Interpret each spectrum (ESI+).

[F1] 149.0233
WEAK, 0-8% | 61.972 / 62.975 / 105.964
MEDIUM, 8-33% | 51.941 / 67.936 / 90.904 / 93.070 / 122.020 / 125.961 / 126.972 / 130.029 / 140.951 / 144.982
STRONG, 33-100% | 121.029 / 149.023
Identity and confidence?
Best ion formula, uncertain: C8H5O3+. Eluted at 336 s.

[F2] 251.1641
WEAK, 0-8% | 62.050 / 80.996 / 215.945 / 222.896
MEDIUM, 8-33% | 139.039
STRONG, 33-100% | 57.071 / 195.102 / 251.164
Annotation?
[M+H]+ of C15H22O3; best candidate, uncertain: 3,5-Di-Tert-Butyl-4-Hydroxybenzoic Acid, CC(C)(C)c1cc(C(=O)O)cc(C(C)(C)C)c1O. Likely class: Benzene and substituted derivatives. Eluted at 338 s.
Structure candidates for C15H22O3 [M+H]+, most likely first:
- 3,5-Di-Tert-Butyl-4-Hydroxybenzoic Acid, CC(C)(C)c1cc(C(=O)O)cc(C(C)(C)C)c1O, p=0.70
- none of these, p=0.30
Peak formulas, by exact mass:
- 57.071 C4H9+
- 139.039 C7H7O3+
- 195.102 C11H15O3+ (loss of C4H8)
- 251.164 C15H23O3+ precursor

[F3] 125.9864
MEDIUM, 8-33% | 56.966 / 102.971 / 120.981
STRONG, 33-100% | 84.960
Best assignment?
Likely calcium adduct ion: CaC3H4NO2+. Eluted at 338 s.

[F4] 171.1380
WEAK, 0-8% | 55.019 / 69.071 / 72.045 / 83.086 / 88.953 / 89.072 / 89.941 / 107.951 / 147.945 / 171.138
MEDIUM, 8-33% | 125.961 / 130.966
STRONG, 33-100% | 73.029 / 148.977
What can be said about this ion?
Probably FA 10:1, C10H18O2, as [M+H]+. Eluted at 343 s.
Peak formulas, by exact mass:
- 55.019 C3H3O+
- 69.071 C5H9+
- 73.029 C3H5O2+ (loss of C7H14)
- 83.086 C6H11+ (loss of C4H8O2)
- 171.138 C10H19O2+ precursor

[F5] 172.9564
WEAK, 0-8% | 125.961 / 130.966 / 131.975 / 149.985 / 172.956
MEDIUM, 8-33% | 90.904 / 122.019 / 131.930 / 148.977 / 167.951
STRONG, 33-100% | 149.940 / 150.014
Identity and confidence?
Reads as inorganic or metal-containing ion. Eluted at 343 s.

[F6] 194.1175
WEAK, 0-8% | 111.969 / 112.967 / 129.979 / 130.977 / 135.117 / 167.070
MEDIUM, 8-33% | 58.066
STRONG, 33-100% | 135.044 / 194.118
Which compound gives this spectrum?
[M]+ of C11H16NO2; best candidate, uncertain: (4-carboxyphenyl)methyl-trimethylazanium, C[N+](C)(C)Cc1ccc(C(=O)O)cc1. Eluted at 345 s.
Structure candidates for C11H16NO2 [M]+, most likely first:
- (4-carboxyphenyl)methyl-trimethylazanium, C[N+](C)(C)Cc1ccc(C(=O)O)cc1, p=0.55
- (3-carboxyphenyl)methyl-trimethylazanium, C[N+](C)(C)Cc1cccc(C(=O)O)c1, p=0.06
- none of these, p=0.39
Peak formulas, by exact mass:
- 58.066 C3H8N+
- 135.044 C8H7O2+ (loss of C3H9N)
- 135.117 C10H15+ (loss of CHNO2)
- 194.118 C11H16NO2+ precursor

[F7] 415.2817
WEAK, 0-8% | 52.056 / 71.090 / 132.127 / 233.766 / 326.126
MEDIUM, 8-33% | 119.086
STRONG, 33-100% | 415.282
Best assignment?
Best ion formula, uncertain: C24H40NaO4+. This scan alone may not settle the call. Eluted at 345 s.
Peak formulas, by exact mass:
- 119.086 C9H11+
- 415.282 C24H40NaO4+ precursor

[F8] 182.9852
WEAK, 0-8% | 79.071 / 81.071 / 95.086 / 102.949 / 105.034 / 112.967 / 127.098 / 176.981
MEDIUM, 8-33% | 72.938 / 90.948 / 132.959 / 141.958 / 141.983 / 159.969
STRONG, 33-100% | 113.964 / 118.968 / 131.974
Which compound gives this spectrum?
Reads as inorganic or metal-containing ion. Eluted at 345 s.

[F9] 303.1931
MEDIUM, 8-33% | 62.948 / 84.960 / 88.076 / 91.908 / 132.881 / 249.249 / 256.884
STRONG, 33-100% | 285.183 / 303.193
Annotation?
Best ion formula, uncertain: C17H28NaO3+. This scan alone may not settle the call. Eluted at 347 s.

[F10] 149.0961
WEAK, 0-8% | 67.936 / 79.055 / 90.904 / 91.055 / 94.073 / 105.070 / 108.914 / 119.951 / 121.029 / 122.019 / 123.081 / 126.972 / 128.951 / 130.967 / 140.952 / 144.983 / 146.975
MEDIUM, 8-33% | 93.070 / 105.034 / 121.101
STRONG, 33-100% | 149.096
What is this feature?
The ion is C10H13O+. This scan alone may not settle the call. Eluted at 350 s.
Peak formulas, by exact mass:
- 79.055 C6H7+ (loss of C4H6O)
- 91.055 C7H7+ (loss of C3H6O)
- 93.070 C7H9+ (loss of C3H4O)
- 105.034 C7H5O+ (loss of C3H8)
- 105.070 C8H9+ (loss of C2H4O)
- 121.101 C9H13+ (loss of CO)
- 123.081 C8H11O+ (loss of C2H2)
- 149.096 C10H13O+ precursor

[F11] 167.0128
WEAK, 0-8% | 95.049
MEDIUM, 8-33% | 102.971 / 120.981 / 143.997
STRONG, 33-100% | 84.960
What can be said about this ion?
Reads as inorganic or metal-containing ion. Eluted at 355 s.

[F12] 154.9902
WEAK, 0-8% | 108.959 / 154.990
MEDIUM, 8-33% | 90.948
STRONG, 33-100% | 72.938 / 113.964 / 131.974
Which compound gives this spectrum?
Reads as inorganic or metal-containing ion. Eluted at 362 s.

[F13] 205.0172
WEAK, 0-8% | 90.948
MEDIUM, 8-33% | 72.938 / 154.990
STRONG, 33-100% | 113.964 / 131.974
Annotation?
Reads as inorganic or metal-containing ion. Eluted at 363 s.

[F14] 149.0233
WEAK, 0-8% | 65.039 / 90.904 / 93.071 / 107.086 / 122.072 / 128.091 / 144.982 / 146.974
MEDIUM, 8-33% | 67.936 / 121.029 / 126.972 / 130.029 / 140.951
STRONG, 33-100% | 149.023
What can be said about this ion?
The ion is C8H5O3+. This scan alone may not settle the call. Eluted at 366 s.

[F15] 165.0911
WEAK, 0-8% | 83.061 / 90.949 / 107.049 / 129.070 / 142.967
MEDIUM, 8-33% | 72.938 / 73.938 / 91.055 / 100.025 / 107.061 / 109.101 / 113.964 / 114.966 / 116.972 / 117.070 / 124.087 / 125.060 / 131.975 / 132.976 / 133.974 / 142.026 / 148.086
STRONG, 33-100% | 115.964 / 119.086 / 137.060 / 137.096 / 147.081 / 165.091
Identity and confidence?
Ion C10H13O2+, likely [M+H]+ of C10H12O2; structure open. Eluted at 367 s.
Structure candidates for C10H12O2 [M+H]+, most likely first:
- Thymoquinone, CC1=CC(=O)C(C(C)C)=CC1=O, p=0.25
- 3-methyl-6-propan-2-ylcyclohexa-3,5-diene-1,2-dione, CC1=CC=C(C(C)C)C(=O)C1=O, p=0.09
- 2-methyl-6-propan-2-ylcyclohexa-2,5-diene-1,4-dione, CC1=CC(=O)C=C(C(C)C)C1=O, p=0.07
- 2-ethylidene-4-propan-2-ylcyclopent-4-ene-1,3-dione, CC=C1C(=O)C=C(C(C)C)C1=O, p=0.05
- 2,6-dimethyl-2,3-dihydro-1-benzofuran-4-ol, Cc1cc(O)c2c(c1)OC(C)C2, p=0.04
- none of these, p=0.50
Peak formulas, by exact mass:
- 91.055 C7H7+ (loss of C3H6O2)
- 107.049 C7H7O+ (loss of C3H6O)
- 109.101 C8H13+ (loss of C2O2)
- 117.070 C9H9+ (loss of CH4O2)
- 119.086 C9H11+ (loss of CH2O2)
- 125.060 C7H9O2+ (loss of C3H4)
- 129.070 C10H9+ (loss of 2 H2O)
- 137.060 C8H9O2+ (loss of C2H4)
- 137.096 C9H13O+ (loss of CO)
- 147.081 C10H11O+ (loss of H2O)
- 165.091 C10H13O2+ precursor

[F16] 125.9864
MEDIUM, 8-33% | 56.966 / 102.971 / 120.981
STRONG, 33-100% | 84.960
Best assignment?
Likely calcium adduct ion: CaC3H4NO2+. Eluted at 368 s.

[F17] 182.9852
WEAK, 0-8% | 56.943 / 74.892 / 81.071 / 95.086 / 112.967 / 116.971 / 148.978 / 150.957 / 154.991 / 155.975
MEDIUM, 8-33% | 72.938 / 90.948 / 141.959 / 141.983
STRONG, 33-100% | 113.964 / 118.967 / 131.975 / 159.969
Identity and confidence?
Reads as inorganic or metal-containing ion. Eluted at 376 s.

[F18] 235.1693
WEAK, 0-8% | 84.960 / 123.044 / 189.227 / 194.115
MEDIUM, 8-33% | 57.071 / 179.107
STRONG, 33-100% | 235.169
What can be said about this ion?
Likely 3,5-Ditert-butyl-4-hydroxybenzaldehyde, CC(C)(C)c1cc(C=O)cc(C(C)(C)C)c1O (C15H22O2, [M+H]+). Eluted at 379 s.
Structure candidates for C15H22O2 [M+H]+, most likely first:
- 3,5-Ditert-butyl-4-hydroxybenzaldehyde, CC(C)(C)c1cc(C=O)cc(C(C)(C)C)c1O, p=0.88
- 3,5-Di-tert-butylsalicylaldehyde, CC(C)(C)c1cc(C=O)c(O)c(C(C)(C)C)c1, p=0.06
- none of these, p=0.06
Peak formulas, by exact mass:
- 57.071 C4H9+
- 123.044 C7H7O2+
- 179.107 C11H15O2+ (loss of C4H8)
- 235.169 C15H23O2+ precursor

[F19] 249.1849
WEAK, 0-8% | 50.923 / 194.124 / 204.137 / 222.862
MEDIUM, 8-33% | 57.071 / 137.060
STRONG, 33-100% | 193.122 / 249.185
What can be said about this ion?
Likely 3',5'-Bis(tert-butyl)-4'-hydroxyacetophenone, CC(=O)c1cc(C(C)(C)C)c(O)c(C(C)(C)C)c1 (C16H24O2, [M+H]+). Eluted at 380 s.
Structure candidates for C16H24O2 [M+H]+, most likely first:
- 3',5'-Bis(tert-butyl)-4'-hydroxyacetophenone, CC(=O)c1cc(C(C)(C)C)c(O)c(C(C)(C)C)c1, p=0.75
- 1-(3,5-ditert-butyl-2-hydroxyphenyl)ethanone, CC(=O)c1cc(C(C)(C)C)cc(C(C)(C)C)c1O, p=0.03
- 7-tert-butyl-2,2,8-trimethyl-3,4-dihydrochromen-6-ol, Cc1c2c(cc(O)c1C(C)(C)C)CCC(C)(C)O2, p=0.03
- none of these, p=0.19
Peak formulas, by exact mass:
- 57.071 C4H9+
- 137.060 C8H9O2+
- 193.122 C12H17O2+ (loss of C4H8)
- 249.185 C16H25O2+ precursor

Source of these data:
Source: Rattus norvegicus
Acquired on: Q Exactive
Extract: methanol-water methanol-water (4:1)
Sleep: sleep deprivation
Time: time point 4
Latitude and longitude as deposited: 42.06 N, 87.67 W
Strain: Sprague Dawley
Material: blood plasma
Method: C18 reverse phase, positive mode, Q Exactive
Treatment: control diet
Project: ONR Primary - Stool and Plasma
